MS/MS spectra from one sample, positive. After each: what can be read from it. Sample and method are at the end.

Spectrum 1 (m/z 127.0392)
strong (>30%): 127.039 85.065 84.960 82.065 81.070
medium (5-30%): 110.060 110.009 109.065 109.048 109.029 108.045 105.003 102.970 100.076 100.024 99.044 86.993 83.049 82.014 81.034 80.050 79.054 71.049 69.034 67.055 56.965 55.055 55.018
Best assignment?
Ion formula probably C6H7O3+. A better scan would help confirm this. Some main peaks are unassigned, so the spectrum may be mixed. Retention 1.6 min.

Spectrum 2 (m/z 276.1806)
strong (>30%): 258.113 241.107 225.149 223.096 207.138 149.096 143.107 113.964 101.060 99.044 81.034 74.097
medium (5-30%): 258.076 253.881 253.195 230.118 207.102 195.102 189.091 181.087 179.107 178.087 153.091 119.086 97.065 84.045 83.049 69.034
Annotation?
Ion formula probably C13H26NO5+. Retention 1.6 min.
Assigned peaks: 195.102: C11H15O3+ loss of C2H11NO2; 181.087: C10H13O3+ loss of C3H13NO2; 179.107: C11H15O2+ loss of C2H11NO3; 178.087: C10H12NO2+ loss of C3H14O3; 149.096: C10H13O+; 143.107: C8H15O2+; 119.086: C9H11+; 101.060: C5H9O2+; 99.044: C5H7O2+; 97.065: C6H9O+; 84.045: C4H6NO+; 83.049: C5H7O+; 81.034: C5H5O+; 74.097: C4H12N+; 69.034: C4H5O+

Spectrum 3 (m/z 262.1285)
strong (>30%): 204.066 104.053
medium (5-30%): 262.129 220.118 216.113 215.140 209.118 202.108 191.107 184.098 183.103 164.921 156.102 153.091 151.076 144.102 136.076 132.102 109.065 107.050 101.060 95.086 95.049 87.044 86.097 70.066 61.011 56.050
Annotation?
Composition C11H20NO6+; not identified further. A better scan would help confirm this. Retention 1.6 min.

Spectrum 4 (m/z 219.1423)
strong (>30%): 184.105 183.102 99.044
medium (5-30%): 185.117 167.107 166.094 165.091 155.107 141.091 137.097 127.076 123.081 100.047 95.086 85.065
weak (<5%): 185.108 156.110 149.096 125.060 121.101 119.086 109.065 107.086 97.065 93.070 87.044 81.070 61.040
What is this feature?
C10H20NO4+; most likely C10H16O4 as [M+NH4]+. No structure assigned. What was isolated is the M+1 isotope of that ion. Retention 1.6 min.

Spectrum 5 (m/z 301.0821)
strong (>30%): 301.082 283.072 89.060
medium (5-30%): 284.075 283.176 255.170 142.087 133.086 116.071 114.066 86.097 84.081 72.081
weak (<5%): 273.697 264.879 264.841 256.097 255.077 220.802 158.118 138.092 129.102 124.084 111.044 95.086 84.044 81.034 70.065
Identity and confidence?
C15H13N2O5+; most likely C15H12N2O5 as [M+H]+. No structure assigned. Retention 1.5 min.

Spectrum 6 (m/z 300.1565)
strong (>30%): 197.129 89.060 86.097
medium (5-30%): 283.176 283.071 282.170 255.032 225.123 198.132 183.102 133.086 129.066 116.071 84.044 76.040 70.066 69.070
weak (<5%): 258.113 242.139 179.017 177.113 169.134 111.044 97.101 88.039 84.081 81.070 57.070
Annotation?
C13H22N3O5+; most likely C13H21N3O5 as [M+H]+. No structure assigned. Retention 1.7 min.
Assigned peaks: 242.139: C12H20NO4+ loss of CH2N2O; 225.123: C11H17N2O3+ loss of C2H5NO2; 197.129: C10H17N2O2+; 183.102: C10H15O3+; 177.113: C8H17O4+; 169.134: C9H17N2O+; 133.086: C6H13O3+; 129.066: C5H9N2O2+; 116.071: C5H10NO2+; 111.044: C6H7O2+; 89.060: C4H9O2+; 88.039: C3H6NO2+; 86.097: C5H12N+; 84.081: C5H10N+; 84.044: C4H6NO+; 81.070: C6H9+; 76.040: C2H6NO2+; 70.066: C4H8N+; 69.070: C5H9+; 57.070: C4H9+

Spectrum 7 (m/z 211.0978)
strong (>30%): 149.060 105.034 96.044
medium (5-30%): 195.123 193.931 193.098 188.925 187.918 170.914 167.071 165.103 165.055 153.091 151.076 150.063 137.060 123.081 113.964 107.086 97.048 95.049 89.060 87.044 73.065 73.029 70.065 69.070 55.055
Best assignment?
Low-mass fragments fit 167.071 C9H11O3+, 153.091 C9H13O2+, 151.076 C9H11O2+, 137.060 C8H9O2+, 123.081 C8H11O+, 107.086 C8H11+, 95.049 C6H7O+, 89.060 C4H9O2+, 87.044 C4H7O2+, 73.065 C4H9O+, 73.029 C3H5O2+, 70.065 C4H8N+, 69.070 C5H9+, 55.055 C4H7+. No confident formula. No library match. Retention 1.7 min.

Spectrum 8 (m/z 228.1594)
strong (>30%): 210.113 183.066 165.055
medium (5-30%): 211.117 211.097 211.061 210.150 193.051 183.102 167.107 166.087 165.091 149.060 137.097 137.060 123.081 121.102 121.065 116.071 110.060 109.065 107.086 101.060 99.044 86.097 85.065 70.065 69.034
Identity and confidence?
C12H22NO3+; most likely C12H18O3 as [M+NH4]+. No structure assigned. Some main peaks are unassigned, so the spectrum may be mixed. Retention 1.6 min.

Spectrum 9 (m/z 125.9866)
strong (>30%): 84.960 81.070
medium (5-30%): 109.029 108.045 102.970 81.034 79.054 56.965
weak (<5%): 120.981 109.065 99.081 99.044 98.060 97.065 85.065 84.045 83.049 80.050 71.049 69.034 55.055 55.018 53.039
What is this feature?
Probably not a sample metabolite as such: calcium adduct ion, CaC3H4NO2+. Retention 1.7 min.

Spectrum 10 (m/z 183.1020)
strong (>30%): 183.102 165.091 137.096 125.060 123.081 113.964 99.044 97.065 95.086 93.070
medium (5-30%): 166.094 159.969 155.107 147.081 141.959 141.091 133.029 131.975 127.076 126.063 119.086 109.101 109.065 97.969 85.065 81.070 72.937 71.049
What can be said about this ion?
C10H15O3+; most likely C10H14O3 as [M+H]+. No structure assigned. Retention 1.7 min.
Assigned peaks: 183.102: C10H15O3+ (precursor); 165.091: C10H13O2+ loss of H2O; 155.107: C9H15O2+ loss of CO; 147.081: C10H11O+ loss of 2 H2O; 141.091: C8H13O2+ loss of C2H2O; 137.096: C9H13O+ loss of CH2O2; 127.076: C7H11O2+ loss of C3H4O; 125.060: C7H9O2+ loss of C3H6O; 123.081: C8H11O+ loss of C2H4O2; 119.086: C9H11+ loss of CH2O2 + H2O; 109.101: C8H13+ loss of C2H2O3; 109.065: C7H9O+ loss of C3H6O2; 99.044: C5H7O2+ loss of C5H8O; 97.065: C6H9O+ loss of C4H6O2; 95.086: C7H11+ loss of C3H4O3; 93.070: C7H9+ loss of C3H6O3; 85.065: C5H9O+ loss of C5H6O2; 81.070: C6H9+; 71.049: C4H7O+

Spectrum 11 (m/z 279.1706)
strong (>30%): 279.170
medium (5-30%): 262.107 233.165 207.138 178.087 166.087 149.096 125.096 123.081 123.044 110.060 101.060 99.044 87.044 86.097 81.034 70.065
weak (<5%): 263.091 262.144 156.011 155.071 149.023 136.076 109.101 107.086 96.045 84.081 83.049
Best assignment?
Ion formula probably C15H23N2O3+. Retention 1.7 min.
Assigned peaks: 279.170: C15H23N2O3+ (precursor); 262.144: C15H20NO3+ loss of NH3; 233.165: C14H21N2O+ loss of CH2O2; 207.138: C13H19O2+ loss of C2H4N2O; 178.087: C10H12NO2+; 166.087: C9H12NO2+; 155.071: C8H11O3+; 149.096: C10H13O+; 149.023: C8H5O3+; 136.076: C8H10NO+; 125.096: C8H13O+; 123.081: C8H11O+; 123.044: C7H7O2+; 110.060: C6H8NO+; 109.101: C8H13+; 107.086: C8H11+; 101.060: C5H9O2+; 99.044: C5H7O2+; 96.045: C5H6NO+; 87.044: C4H7O2+; 86.097: C5H12N+; 84.081: C5H10N+; 83.049: C5H7O+; 81.034: C5H5O+; 70.065: C4H8N+

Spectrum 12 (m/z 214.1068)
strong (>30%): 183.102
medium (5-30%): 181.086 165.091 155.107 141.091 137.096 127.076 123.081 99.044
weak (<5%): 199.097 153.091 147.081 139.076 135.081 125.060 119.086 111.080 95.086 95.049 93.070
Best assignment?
Composition C10H16NO4+; not identified further. Retention 1.6 min.

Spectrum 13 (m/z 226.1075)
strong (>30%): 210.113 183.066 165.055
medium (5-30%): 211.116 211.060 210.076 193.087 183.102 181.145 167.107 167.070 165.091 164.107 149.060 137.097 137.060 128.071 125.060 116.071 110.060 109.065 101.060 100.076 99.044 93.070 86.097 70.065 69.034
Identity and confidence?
C11H16NO4+; most likely C11H15NO4 as [M+H]+. No structure assigned. A better scan would help confirm this. Retention 1.7 min.
Assigned peaks: 210.076: C10H12NO4+ loss of CH4; 183.102: C10H15O3+ loss of HNCO; 183.066: C9H11O4+ loss of C2H5N; 167.107: C10H15O2+ loss of CHNO2; 167.070: C9H11O3+ loss of C2H5NO; 165.091: C10H13O2+ loss of CH3NO2; 165.055: C9H9O3+ loss of C2H7NO; 164.107: C10H14NO+ loss of CH2O3; 149.060: C9H9O2+ loss of C2H7NO2; 137.097: C9H13O+ loss of C2H3NO3; 137.060: C8H9O2+ loss of C3H7NO2; 128.071: C6H10NO2+ loss of C5H6O2; 125.060: C7H9O2+; 116.071: C5H10NO2+; 110.060: C6H8NO+; 109.065: C7H9O+; 101.060: C5H9O2+; 100.076: C5H10NO+; 99.044: C5H7O2+; 93.070: C7H9+; 86.097: C5H12N+; 70.065: C4H8N+; 69.034: C4H5O+

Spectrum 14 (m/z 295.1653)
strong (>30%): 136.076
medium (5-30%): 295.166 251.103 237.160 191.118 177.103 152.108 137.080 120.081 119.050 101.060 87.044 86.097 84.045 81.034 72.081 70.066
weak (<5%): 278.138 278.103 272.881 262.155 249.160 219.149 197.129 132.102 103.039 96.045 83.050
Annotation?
[M+H]+ of C15H22N2O4; probably H-Tyr-Ile-OH, CCC(C)C(NC(=O)C(N)Cc1ccc(O)cc1)C(=O)O or a near isomer. Likely class: Carboxylic acids and derivatives. Retention 1.6 min.
Assigned peaks: 295.166: C15H23N2O4+ (precursor); 278.138: C15H20NO4+ loss of NH3; 251.103: C12H15N2O4+ loss of C3H8; 249.160: C14H21N2O2+ loss of CH2O2; 237.160: C13H21N2O2+ loss of C2H2O2; 219.149: C13H19N2O+ loss of C2H4O3; 197.129: C10H17N2O2+ loss of C5H6O2; 191.118: C11H15N2O+; 177.103: C10H13N2O+; 152.108: C9H14NO+; 136.076: C8H10NO+; 120.081: C8H10N+; 119.050: C8H7O+; 103.039: C4H7O3+; 101.060: C5H9O2+; 96.045: C5H6NO+; 87.044: C4H7O2+; 86.097: C5H12N+; 84.045: C4H6NO+; 83.050: C5H7O+; 81.034: C5H5O+; 72.081: C4H10N+; 70.066: C4H8N+
Ranked candidates for C15H22N2O4 [M+H]+: H-Tyr-Ile-OH, CCC(C)C(NC(=O)C(N)Cc1ccc(O)cc1)C(=O)O 0.07; H-Tyr-Leu-OH, CC(C)CC(NC(=O)C(N)Cc1ccc(O)cc1)C(=O)O 0.04; something else 0.89

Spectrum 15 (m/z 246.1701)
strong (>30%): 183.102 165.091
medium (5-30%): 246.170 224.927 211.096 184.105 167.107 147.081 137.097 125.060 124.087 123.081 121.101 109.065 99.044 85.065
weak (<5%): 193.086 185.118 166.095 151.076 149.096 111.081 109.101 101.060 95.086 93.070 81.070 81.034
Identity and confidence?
C12H24NO4+; most likely C12H20O4 as [M+NH4]+. No structure assigned. Retention 1.6 min.
Assigned peaks: 246.170: C12H24NO4+ (precursor); 183.102: C10H15O3+ loss of C2H9NO; 167.107: C10H15O2+ loss of C2H9NO2; 165.091: C10H13O2+ loss of C2H11NO2; 151.076: C9H11O2+ loss of C3H13NO2; 147.081: C10H11O+ loss of C2H13NO3; 137.097: C9H13O+; 125.060: C7H9O2+; 123.081: C8H11O+; 121.101: C9H13+; 109.065: C7H9O+; 99.044: C5H7O2+; 85.065: C5H9O+

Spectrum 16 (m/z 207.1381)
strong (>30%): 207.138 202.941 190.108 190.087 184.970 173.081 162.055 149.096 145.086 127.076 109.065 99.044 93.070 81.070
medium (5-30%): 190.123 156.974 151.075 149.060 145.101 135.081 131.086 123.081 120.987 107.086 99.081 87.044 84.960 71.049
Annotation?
Precursor loses C4H8 to 151.075. Low-mass fragments fit 151.075 C9H11O2+, 149.096 C10H13O+, 145.101 C11H13+, 135.081 C9H11O+, 131.086 C10H11+, 127.076 C7H11O2+, 123.081 C8H11O+, 109.065 C7H9O+, 107.086 C8H11+, 99.081 C6H11O+, 99.044 C5H7O2+, 93.070 C7H9+, 87.044 C4H7O2+, 81.070 C6H9+, 71.049 C4H7O+. No confident formula. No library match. Retention 1.5 min.

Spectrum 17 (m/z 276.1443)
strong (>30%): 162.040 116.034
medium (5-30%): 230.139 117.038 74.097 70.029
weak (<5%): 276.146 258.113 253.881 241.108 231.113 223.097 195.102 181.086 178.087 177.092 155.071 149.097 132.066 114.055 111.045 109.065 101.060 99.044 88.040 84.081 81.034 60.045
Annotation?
C12H22NO6+; most likely C12H21NO6 as [M+H]+. No structure assigned. Likely class: Carboxylic acids and derivatives. A better scan would help confirm this. Retention 1.7 min.
Assigned peaks: 276.146: C12H22NO6+ (precursor); 241.108: C12H17O5+ loss of H2O + NH3; 230.139: C11H20NO4+ loss of CH2O2; 178.087: C10H12NO2+ loss of C2H10O4; 162.040: C5H8NO5+; 116.034: C4H6NO3+; 111.045: C6H7O2+; 101.060: C5H9O2+; 99.044: C5H7O2+; 88.040: C3H6NO2+; 74.097: C4H12N+; 70.029: C3H4NO+

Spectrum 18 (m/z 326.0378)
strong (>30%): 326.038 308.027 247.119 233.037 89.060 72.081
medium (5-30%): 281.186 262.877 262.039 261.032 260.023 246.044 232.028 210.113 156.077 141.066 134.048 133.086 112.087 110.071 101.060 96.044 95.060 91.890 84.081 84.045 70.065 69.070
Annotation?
Ion formula probably C11H12N5O3S2+. A better scan would help confirm this. Retention 1.7 min.

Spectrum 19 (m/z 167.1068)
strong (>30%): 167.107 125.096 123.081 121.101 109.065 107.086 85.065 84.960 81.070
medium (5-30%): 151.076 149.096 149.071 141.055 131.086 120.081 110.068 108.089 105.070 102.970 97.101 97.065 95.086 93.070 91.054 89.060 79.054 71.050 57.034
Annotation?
C10H15O2+; most likely C10H14O2 as [M+H]+. No structure assigned. Retention 1.5 min.
Assigned peaks: 167.107: C10H15O2+ (precursor); 151.076: C9H11O2+ loss of CH4; 149.096: C10H13O+ loss of H2O; 131.086: C10H11+ loss of 2 H2O; 125.096: C8H13O+ loss of C2H2O; 123.081: C8H11O+ loss of C2H4O; 121.101: C9H13+ loss of CH2O2; 109.065: C7H9O+ loss of C3H6O; 107.086: C8H11+ loss of C2H4O2; 105.070: C8H9+ loss of C2H6O2; 97.101: C7H13+ loss of C3H2O2; 97.065: C6H9O+ loss of C4H6O; 95.086: C7H11+ loss of C3H4O2; 93.070: C7H9+ loss of C3H6O2; 91.054: C7H7+ loss of C3H8O2; 85.065: C5H9O+ loss of C5H6O; 81.070: C6H9+ loss of C4H6O2; 79.054: C6H7+ loss of C4H8O2; 71.050: C4H7O+ loss of C6H8O; 57.034: C3H5O+

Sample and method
Organism: Homo sapiens
MS platform: Q Exactive
Study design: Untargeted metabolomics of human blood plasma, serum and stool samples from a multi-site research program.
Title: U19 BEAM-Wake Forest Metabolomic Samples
